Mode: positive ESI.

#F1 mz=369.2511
> 58.0657 12 C3H8N+,
> 84.0810 53 C5H10N+,
> 116.1070 4 C6H14NO+,
> 126.0915 3 C7H12NO+,
> 128.1070 3 C7H14NO+,
> 144.1022 3 C7H14NO2+,
> 241.1549 22 C12H21N2O3+,
> 271.0779 14,
> 310.1516 3,
> 369.2509 100 C18H33N4O4+ (precursor)
Assignment: Tentative composition C18H33N4O4+. It comes off at 0.7 min.

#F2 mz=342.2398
> 70.0655 12 C4H8N+,
> 81.0701 5 C6H9+,
> 124.0756 5 C7H10NO+,
> 142.0864 12 C7H12NO2+,
> 168.0892 4 C8H12N2O2+•,
> 201.1124 12 C10H17O4+,
> 229.1544 7 C11H21N2O3+,
> 237.1605 7 C13H21N2O2+,
> 283.1659 12 C14H23N2O4+,
> 342.2392 100 C17H32N3O4+ (precursor)
Assignment: Ion C17H32N3O4+, likely [M+H]+ of C17H31N3O4; structure open. It comes off at 1.5 min.

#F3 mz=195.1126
> 70.0655 35 C4H8N+,
> 89.0602 2,
> 98.0602 10 C5H8NO+,
> 131.0197 2,
> 138.0664 8,
> 154.0350 6,
> 171.9220 4,
> 172.0462 2,
> 185.9022 3,
> 195.1138 100 C10H15N2O2+ (precursor)
Assignment: [M+H]+ of C10H14N2O2; a weak lead is O=C1C2CCCN2C(=O)C2CCCN12 or something close to it. Class: Carboxylic acids and derivatives. It comes off at 1.4 min.
Ranked candidates for C10H14N2O2 [M+H]+: O=C1C2CCCN2C(=O)C2CCCN12 0.56 | C=CCC1NC(=O)C2CCCN2C1=O 0.04 | something else 0.40

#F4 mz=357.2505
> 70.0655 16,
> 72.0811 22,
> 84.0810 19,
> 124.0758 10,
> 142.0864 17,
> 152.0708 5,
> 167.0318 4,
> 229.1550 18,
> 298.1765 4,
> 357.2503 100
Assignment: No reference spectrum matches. Ranked ion formulas (unconfirmed): C17H33N4O4+ 0.15. Mass differences fit C3H9N to 298.1765. Low-mass fragments fit 152.0708 C8H10NO2+, 142.0864 C7H12NO2+, 124.0758 C7H10NO+, 84.0810 C5H10N+, 72.0811 C4H10N+, 70.0655 C4H8N+. Often a marker: 84.0810 (lysine or pipecolate immonium), 70.0655 (proline immonium); isomers are possible. It comes off at 0.6 min.

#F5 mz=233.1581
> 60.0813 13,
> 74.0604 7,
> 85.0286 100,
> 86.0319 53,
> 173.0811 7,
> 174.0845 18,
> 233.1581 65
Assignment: Ion formula C11H22NO4+; adduct and structure open. Class: Fatty Acyls. What was isolated is the M+1 isotope of that ion. It comes off at 0.9 min.

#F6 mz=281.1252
> 84.0447 14 C4H6NO+,
> 110.0714 100 C5H8N3+,
> 120.0808 27 C8H10N+,
> 144.0656 12 C6H10NO3+,
> 152.0321 44,
> 156.0770 35 C6H10N3O2+,
> 164.0821 37 C8H10N3O+,
> 210.0877 34 C9H12N3O3+,
> 235.1192 16 C11H15N4O2+,
> 281.1248 69 C12H17N4O4+ (precursor)
Assignment: [M+H-H2O]+ of C12H18N4O5; best candidate, uncertain: CC(NCCC(=O)NC(Cc1cnc[nH]1)C(=O)O)C(=O)O. It comes off at 0.9 min.
Ranked candidates for C12H18N4O5 [M+H-H2O]+: CC(NCCC(=O)NC(Cc1cnc[nH]1)C(=O)O)C(=O)O 0.63 | CC(O)C(=O)NCCC(=O)NC(Cc1cnc[nH]1)C(=O)O (in silico) 0.03 | something else 0.34

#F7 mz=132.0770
> 86.0966 30,
> 90.0551 100 C3H8NO2+,
> 132.0769 75 C4H10N3O2+ (precursor)
Assignment: Likely Creatine, CN(CC(=O)O)C(=N)N (C4H9N3O2, [M+H]+). Class: Carboxylic acids and derivatives. It comes off at 2.2 min.
Ranked candidates for C4H9N3O2 [M+H]+: Creatine, CN(CC(=O)O)C(=N)N 0.88 | something else 0.12

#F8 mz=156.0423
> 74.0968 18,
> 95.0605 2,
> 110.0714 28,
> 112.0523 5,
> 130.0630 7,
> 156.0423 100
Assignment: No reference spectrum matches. Formula: undetermined. Mass differences fit CO2 to 112.0523. It comes off at 0.6 min.

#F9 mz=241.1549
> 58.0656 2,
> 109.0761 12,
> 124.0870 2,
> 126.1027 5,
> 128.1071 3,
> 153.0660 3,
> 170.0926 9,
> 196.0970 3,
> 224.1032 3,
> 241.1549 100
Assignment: Tentative composition C12H21N2O3+. The call may need more than this one scan. It comes off at 0.9 min.

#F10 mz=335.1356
> 110.0714 11 C5H8N3+,
> 122.0601 13 C7H8NO+,
> 134.0601 17 C8H8NO+,
> 147.0555 100 C8H7N2O+,
> 152.0707 9 C8H10NO2+,
> 243.1244 11 C13H15N4O+,
> 254.0926 15 C14H12N3O2+,
> 271.1193 76 C14H15N4O2+,
> 299.1144 31 C15H15N4O3+,
> 317.1250 26 C15H17N4O4+
Assignment: Ion C15H19N4O5+, likely [M+H]+ of C15H18N4O5; structure open. Class: Carboxylic acids and derivatives. It comes off at 1.1 min.
Ranked candidates for C15H18N4O5 [M+H]+: O=Cc1ccc(CO)n1CCC(=O)NC(Cc1cnc[nH]1)C(=O)O (in silico) 0.12 | Cc1ncc(CC(=O)NC(Cc2cnc[nH]2)C(=O)O)c(CO)c1O (in silico) 0.05 | something else 0.83

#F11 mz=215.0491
> 72.0812 5,
> 116.0707 9 C5H10NO2+,
> 125.0711 28 C6H9N2O+,
> 169.0610 100 C7H9N2O3+,
> 215.0488 16 C8H11N2O3S+ (precursor)
Assignment: Tentative composition C8H11N2O3S+. It comes off at 1.3 min.

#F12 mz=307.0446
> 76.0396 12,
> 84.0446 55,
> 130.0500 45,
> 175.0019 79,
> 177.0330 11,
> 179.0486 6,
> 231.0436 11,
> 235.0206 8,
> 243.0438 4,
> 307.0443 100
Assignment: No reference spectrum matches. Formula: undetermined. Mass differences fit C5H8O4 to 175.0019. Low-mass fragments fit 130.0500 C5H8NO3+, 84.0446 C4H6NO+, 76.0396 C2H6NO2+. Often a marker: 84.0446 (glutamate or glutamine fragment); isomers are possible. It comes off at 0.9 min.

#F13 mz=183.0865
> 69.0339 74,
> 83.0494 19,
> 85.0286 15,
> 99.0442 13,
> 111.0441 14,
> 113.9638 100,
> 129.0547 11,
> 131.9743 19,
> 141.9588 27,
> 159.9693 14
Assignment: Ion formula C6H15O6+; adduct and structure open. Some main peaks are unassigned, so the spectrum may be mixed. It comes off at 1.2 min.

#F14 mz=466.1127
> 144.0116 28 C5H6NO2S+,
> 154.0324 38 C7H8NOS+,
> 155.0163 75 C7H7O2S+,
> 162.0222 72 C5H8NO3S+,
> 198.0222 34 C8H8NO3S+,
> 216.0328 69 C8H10NO4S+,
> 234.0435 27 C8H12NO5S+,
> 273.0541 33 C10H13N2O5S+,
> 319.0599 100 C11H15N2O7S+,
> 337.0708 42 C11H17N2O8S+
Assignment: Ion C16H24N3O11S+, likely [M+H]+ of C16H23N3O11S; structure open. Class: Carboxylic acids and derivatives. It comes off at 1.1 min.

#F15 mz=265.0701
> 70.0655 4 C4H8N+,
> 74.0241 5 C2H4NO2+,
> 122.0715 23 C6H8N3+,
> 128.0110 11 C3H7KNO2+,
> 129.0658 8 C5H9N2O2+,
> 132.0768 10 C4H10N3O2+,
> 134.0814 8 C5H12NO3+,
> 144.0481 6,
> 150.0585 4,
> 265.0701 100 C9H14KN4O3+ (precursor)
Assignment: [M+K]+ of C9H14N4O3; best candidate, uncertain: Carnosine, NCCC(=O)NC(Cc1cnc[nH]1)C(=O)O. Class: Peptidomimetics. Another ion of the same compound would help confirm this. It comes off at 0.7 min.

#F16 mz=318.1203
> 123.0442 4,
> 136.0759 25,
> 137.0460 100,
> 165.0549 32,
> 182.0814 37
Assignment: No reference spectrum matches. Ranked ion formulas (unconfirmed): C14H16N5O4+ 0.82. If right, neutral C14H15N5O4, [M+H]+. If C14H16N5O4+: fragments: 182.0814 C9H12NO3+, 165.0549 C9H9O3+, 137.0460 C5H5N4O+, 136.0759 C8H10NO+, 123.0442 C7H7O2+. It comes off at 0.9 min.

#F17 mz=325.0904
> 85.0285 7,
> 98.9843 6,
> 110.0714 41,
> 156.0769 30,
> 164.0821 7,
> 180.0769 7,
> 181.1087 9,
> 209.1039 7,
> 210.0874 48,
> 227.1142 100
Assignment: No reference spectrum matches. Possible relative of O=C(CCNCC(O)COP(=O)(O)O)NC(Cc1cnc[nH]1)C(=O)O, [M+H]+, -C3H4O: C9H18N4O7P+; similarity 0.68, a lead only. Formula: undetermined. Mass differences fit H3PO4 to 227.1142. Low-mass fragments fit 156.0769 C6H10N3O2+, 110.0714 C5H8N3+, 85.0285 C4H5O2+. Often a marker: 110.0714 (histidine immonium); isomers are possible. It comes off at 0.8 min.

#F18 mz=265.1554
> 55.0548 6 C4H7+,
> 72.0812 100 C4H10N+,
> 120.0809 12 C8H10N+,
> 166.0864 16 C9H12NO2+,
> 265.1555 5 C14H21N2O3+ (precursor)
Assignment: [M+H]+ of C14H20N2O3; probably Valylphenylalanine, CC(C)C(N)C(=O)NC(Cc1ccccc1)C(=O)O or a near isomer. Class: Carboxylic acids and derivatives. It comes off at 1.7 min.
Ranked candidates for C14H20N2O3 [M+H]+: Valylphenylalanine, CC(C)C(N)C(=O)NC(Cc1ccccc1)C(=O)O 0.77 | something else 0.23

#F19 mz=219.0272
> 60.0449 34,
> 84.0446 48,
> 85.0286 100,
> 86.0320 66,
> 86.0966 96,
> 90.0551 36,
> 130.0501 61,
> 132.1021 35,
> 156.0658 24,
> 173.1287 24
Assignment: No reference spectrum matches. Formula: undetermined. Low-mass fragments fit 130.0501 C5H8NO3+, 90.0551 C3H8NO2+, 85.0286 C4H5O2+, 84.0446 C4H6NO+, 60.0449 C2H6NO+. Often a marker: 84.0446 (glutamate or glutamine fragment); isomers are possible. It comes off at 0.8 min.

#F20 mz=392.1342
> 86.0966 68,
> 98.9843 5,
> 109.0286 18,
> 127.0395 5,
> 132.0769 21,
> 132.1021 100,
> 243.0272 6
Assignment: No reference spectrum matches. Formula: undetermined. Low-mass fragments fit 132.1021 C6H14NO2+, 109.0286 C6H5O2+, 86.0966 C5H12N+. Often a marker: 86.0966 (leucine or isoleucine immonium); isomers are possible. It comes off at 0.8 min.

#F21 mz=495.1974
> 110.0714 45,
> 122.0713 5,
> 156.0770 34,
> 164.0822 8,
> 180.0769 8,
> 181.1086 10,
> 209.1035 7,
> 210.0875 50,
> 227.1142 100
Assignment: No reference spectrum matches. Formula: undetermined. Low-mass fragments fit 156.0770 C6H10N3O2+, 110.0714 C5H8N3+. Often a marker: 110.0714 (histidine immonium); isomers are possible. It comes off at 1.0 min.

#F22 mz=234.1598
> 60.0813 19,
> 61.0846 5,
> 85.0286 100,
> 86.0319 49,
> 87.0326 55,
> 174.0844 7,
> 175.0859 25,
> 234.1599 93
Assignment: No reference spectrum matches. Formula: undetermined. Mass differences fit C3H9N to 175.0859. Low-mass fragments fit 60.0813 C3H10N+. It comes off at 1.1 min.

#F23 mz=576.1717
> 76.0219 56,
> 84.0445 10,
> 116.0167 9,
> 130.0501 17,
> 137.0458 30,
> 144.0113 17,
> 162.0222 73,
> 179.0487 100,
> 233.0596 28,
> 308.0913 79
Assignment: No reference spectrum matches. Formula: undetermined. Low-mass fragments fit 137.0458 C5H5N4O+, 130.0501 C5H8NO3+, 84.0445 C4H6NO+. It comes off at 0.9 min.

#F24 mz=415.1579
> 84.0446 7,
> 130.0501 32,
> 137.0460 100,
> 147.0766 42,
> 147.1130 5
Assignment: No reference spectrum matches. Ranked ion formulas (unconfirmed): C15H23N6O8+ 0.71. If right, neutral C15H22N6O8, [M+H]+. If C15H23N6O8+: fragment formulas: 147.1130 C6H15N2O2+, 147.0766 C5H11N2O3+, 137.0460 C5H5N4O+, 130.0501 C5H8NO3+, 84.0446 C4H6NO+. It comes off at 1.0 min.

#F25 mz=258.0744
> 86.0966 4 C5H12N+,
> 104.1071 100 C5H14NO+,
> 120.0810 5 C8H10N+,
> 125.0000 7 C4H6KO2+,
> 184.0732 7 C7H15KNO2+,
> 258.0744 13 C9H17KNO5+ (precursor)
Assignment: Likely pantothenic acid, CC(C)(CO)C(O)C(=O)NCCC(=O)O (C9H17NO5, [M+K]+). Another ion of the same compound would help confirm this. It comes off at 1.3 min.

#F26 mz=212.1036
> 96.0683 12,
> 109.0762 85 C6H9N2+,
> 124.0871 6 C6H10N3+,
> 126.1027 8 C6H12N3+,
> 153.0659 17 C7H9N2O2+,
> 166.0978 12 C8H12N3O+,
> 168.1133 14 C8H14N3O+,
> 170.0926 17 C7H12N3O2+,
> 194.0926 10 C9H12N3O2+,
> 212.1032 100 C9H14N3O3+ (precursor)
Assignment: [M+H]+ of C9H13N3O3; probably N-Acetyl-3-methylhistidine, CC(=O)NC(Cc1cncn1C)C(=O)O or a near isomer. Class: Carboxylic acids and derivatives. It comes off at 1.0 min.
Ranked candidates for C9H13N3O3 [M+H]+: N-Acetyl-3-methylhistidine, CC(=O)NC(Cc1cncn1C)C(=O)O 0.49 | N-Acetyl-1-methyl-histidine, CC(=O)NC(Cc1cn(C)cn1)C(=O)O 0.07 | something else 0.44

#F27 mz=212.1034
> 96.0683 9,
> 109.0762 81 C6H9N2+,
> 126.1025 7 C6H12N3+,
> 153.0659 13 C7H9N2O2+,
> 166.0976 6 C8H12N3O+,
> 168.1137 14 C8H14N3O+,
> 170.0928 18 C7H12N3O2+,
> 193.9304 5,
> 194.0930 8 C9H12N3O2+,
> 212.1033 100 C9H14N3O3+ (precursor)
Assignment: [M+H]+ of C9H13N3O3; a weak lead is N-Acetyl-3-methylhistidine, CC(=O)NC(Cc1cncn1C)C(=O)O or something close to it. Class: Carboxylic acids and derivatives. It comes off at 1.7 min.
Ranked candidates for C9H13N3O3 [M+H]+: N-Acetyl-3-methylhistidine, CC(=O)NC(Cc1cncn1C)C(=O)O 0.48 | N-Acetyl-1-methyl-histidine, CC(=O)NC(Cc1cn(C)cn1)C(=O)O 0.07 | something else 0.45

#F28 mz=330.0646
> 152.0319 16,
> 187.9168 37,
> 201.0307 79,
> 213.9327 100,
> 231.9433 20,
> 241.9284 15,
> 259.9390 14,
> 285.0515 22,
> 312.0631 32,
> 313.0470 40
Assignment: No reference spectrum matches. Formula: undetermined. It comes off at 0.8 min.

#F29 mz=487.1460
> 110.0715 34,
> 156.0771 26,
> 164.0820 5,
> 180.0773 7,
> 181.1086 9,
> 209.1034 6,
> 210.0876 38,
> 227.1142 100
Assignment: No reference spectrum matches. Ranked ion formulas (unconfirmed): C22H23N4O9+ 0.34. Low-mass fragments fit 156.0771 C6H10N3O2+, 110.0715 C5H8N3+. Often a marker: 110.0715 (histidine immonium); isomers are possible. It comes off at 0.8 min.

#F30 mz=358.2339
> 70.0655 21 C4H8N+,
> 100.0758 21 C5H10NO+,
> 116.0707 5 C5H10NO2+,
> 136.0620 7,
> 140.0708 11 C7H10NO2+,
> 158.0809 3 C7H12NO3+,
> 217.1075 10 C10H17O5+,
> 245.1504 9 C11H21N2O4+,
> 299.1612 4 C14H23N2O5+,
> 358.2342 100 C17H32N3O5+ (precursor)
Assignment: Tentative composition C17H32N3O5+. It comes off at 1.6 min.

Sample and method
MS platform: Q Exactive
Study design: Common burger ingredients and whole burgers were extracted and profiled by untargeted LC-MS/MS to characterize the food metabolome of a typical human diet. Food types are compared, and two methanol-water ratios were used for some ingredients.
Material: Beef
Method: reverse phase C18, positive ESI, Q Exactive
Extract: methanol-water 1:1
Study: Burger ingredients common human diet
